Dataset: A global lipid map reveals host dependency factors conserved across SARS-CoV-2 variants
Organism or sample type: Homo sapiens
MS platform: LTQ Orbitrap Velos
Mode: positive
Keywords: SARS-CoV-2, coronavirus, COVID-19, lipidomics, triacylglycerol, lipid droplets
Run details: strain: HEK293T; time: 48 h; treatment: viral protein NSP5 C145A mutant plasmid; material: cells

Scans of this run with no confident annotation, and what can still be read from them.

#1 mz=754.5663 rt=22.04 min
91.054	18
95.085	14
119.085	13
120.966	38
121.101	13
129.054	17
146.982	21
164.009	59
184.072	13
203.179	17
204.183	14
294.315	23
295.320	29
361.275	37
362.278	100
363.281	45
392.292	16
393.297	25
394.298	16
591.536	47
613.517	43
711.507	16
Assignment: Small ions: 119.085 C9H11+, 95.085 C7H11+, 91.054 C7H7+. Commonly read as 91.054 (benzyl or tropylium), though other structures fit. No confident formula. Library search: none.

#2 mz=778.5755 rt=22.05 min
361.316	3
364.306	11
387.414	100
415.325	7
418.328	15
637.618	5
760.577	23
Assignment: Ion formula probably C45H81NO7P+. A better scan would help confirm this. Confidence 0.72.

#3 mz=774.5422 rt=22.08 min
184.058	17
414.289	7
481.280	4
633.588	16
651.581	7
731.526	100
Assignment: Ion formula probably C43H78NNaO7P+. A better scan would help confirm this.

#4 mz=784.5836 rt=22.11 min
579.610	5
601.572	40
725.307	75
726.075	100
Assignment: Ion formula probably C42H84NNaO8P+. Some main peaks are unassigned, so the spectrum may be mixed.

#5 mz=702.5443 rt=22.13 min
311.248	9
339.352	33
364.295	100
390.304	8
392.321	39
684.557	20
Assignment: Composition C39H77NO7P+; not identified further. A better scan would help confirm this.

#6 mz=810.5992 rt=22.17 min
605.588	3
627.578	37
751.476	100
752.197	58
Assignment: Composition C44H86NNaO8P+; not identified further. A better scan would help confirm this. Some main peaks are unassigned, so the spectrum may be mixed.

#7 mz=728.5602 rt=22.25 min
337.245	27
339.274	8
364.238	48
365.258	19 C21H35NO4+•
390.248	31
392.247	100 C23H37O3P+•
710.514	22
Assignment: Ion formula probably C41H79NO7P+. A better scan would help confirm this. Confidence 0.72.

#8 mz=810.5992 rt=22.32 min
146.982	100 C2H5NaO4P+
467.255	5 C23H41NaO6P+
605.553	45 C39H73O4+
627.535	72
751.527	25 C41H77NaO8P+ (C3H9N lost)
810.601	11 C44H86NNaO8P+ precursor
Assignment: Ion formula probably C44H86NNaO8P+. A better scan would help confirm this. Confidence 0.86.

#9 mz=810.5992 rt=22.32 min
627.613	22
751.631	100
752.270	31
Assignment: Ion formula probably C44H86NNaO8P+. A better scan would help confirm this.

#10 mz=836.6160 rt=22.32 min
146.982	100 C2H5NaO4P+
184.074	5
467.255	5 C23H41NaO6P+
631.568	43 C41H75O4+
653.550	70
777.543	19 C43H79NaO8P+ (C3H9N lost)
836.616	7 C46H88NNaO8P+ precursor
Assignment: C46H88NNaO8P+; most likely C46H88NO8P as [M+Na]+. No structure assigned. A better scan would help confirm this. Confidence 0.82.

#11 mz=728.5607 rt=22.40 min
337.294	12
339.328	5 C22H43O2+
364.279	100
365.321	39 C27H41+
390.289	20
392.311	42
710.551	21 C41H77NO6P+ (H2O lost)
Assignment: Ion formula probably C41H79NO7P+. A better scan would help confirm this. Confidence 0.81.

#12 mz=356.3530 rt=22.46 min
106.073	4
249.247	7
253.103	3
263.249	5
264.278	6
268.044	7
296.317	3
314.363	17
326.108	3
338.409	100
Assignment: Composition C22H46NO2+; not identified further. Some main peaks are unassigned, so the spectrum may be mixed.

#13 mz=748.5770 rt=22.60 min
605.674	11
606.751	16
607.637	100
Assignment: Ion formula probably C41H81NO8P+. What was isolated is the M+2 isotope of that ion.

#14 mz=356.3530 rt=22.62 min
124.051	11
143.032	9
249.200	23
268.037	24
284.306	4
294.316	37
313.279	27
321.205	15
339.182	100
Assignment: C22H46NO2+; most likely C22H45NO2 as [M+H]+. No structure assigned.

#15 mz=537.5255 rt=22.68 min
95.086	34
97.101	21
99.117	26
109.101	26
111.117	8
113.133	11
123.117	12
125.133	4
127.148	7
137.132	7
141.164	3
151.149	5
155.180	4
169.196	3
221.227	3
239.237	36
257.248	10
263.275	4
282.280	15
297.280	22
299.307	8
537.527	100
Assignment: Ranked ion formulas (unconfirmed): C35H69O3+ 0.85. Top candidate: [M+H]+ of C35H68O3. Assuming C35H69O3+: fragment formulas: 297.280 C19H37O2+, 263.275 C19H35+, 257.248 C16H33O2+, 239.237 C16H31O+, 221.227 C16H29+, 169.196 C12H25+, 155.180 C11H23+, 151.149 C11H19+, 141.164 C10H21+, 137.132 C10H17+, 127.148 C9H19+, 125.133 C9H17+, 123.117 C9H15+, 113.133 C8H17+, 111.117 C8H15+, 109.101 C8H13+, 99.117 C7H15+, 97.101 C7H13+, 95.086 C7H11+. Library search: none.

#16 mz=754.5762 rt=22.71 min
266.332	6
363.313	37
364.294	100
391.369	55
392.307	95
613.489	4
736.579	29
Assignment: Ion formula probably C43H81NO7P+. A better scan would help confirm this.

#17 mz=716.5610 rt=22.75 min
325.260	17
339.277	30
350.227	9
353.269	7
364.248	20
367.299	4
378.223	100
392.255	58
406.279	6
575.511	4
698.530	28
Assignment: Ion formula probably C40H79NO7P+. A better scan would help confirm this.

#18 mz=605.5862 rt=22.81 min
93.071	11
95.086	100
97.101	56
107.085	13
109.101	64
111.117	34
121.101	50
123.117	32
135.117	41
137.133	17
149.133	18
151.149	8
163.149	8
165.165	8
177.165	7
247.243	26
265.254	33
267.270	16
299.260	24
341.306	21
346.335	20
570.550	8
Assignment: Reads as inorganic or metal-containing ion. A better scan would help confirm this. Confidence 0.78.

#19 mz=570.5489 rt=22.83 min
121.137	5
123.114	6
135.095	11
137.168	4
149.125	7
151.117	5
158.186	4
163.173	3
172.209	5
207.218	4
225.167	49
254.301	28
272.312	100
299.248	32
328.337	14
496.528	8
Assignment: Ion formula probably C35H72NO4+. A better scan would help confirm this. Some main peaks are unassigned, so the spectrum may be mixed.

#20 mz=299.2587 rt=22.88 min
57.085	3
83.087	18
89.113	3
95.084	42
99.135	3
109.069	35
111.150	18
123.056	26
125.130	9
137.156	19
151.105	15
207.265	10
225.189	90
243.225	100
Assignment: Ion formula probably C18H35O3+. A better scan would help confirm this. Some main peaks are unassigned, so the spectrum may be mixed.

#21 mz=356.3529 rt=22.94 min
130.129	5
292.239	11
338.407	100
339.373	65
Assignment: Composition C22H46NO2+; not identified further. Some main peaks are unassigned, so the spectrum may be mixed.

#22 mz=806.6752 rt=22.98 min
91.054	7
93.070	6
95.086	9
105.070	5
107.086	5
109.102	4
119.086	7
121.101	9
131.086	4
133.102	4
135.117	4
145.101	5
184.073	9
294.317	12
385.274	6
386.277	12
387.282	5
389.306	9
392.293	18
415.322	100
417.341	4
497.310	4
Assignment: Small ions: 145.101 C11H13+, 121.101 C9H13+, 119.086 C9H11+, 107.086 C8H11+, 105.070 C8H9+, 95.086 C7H11+, 93.070 C7H9+, 91.054 C7H7+. No confident formula. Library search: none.
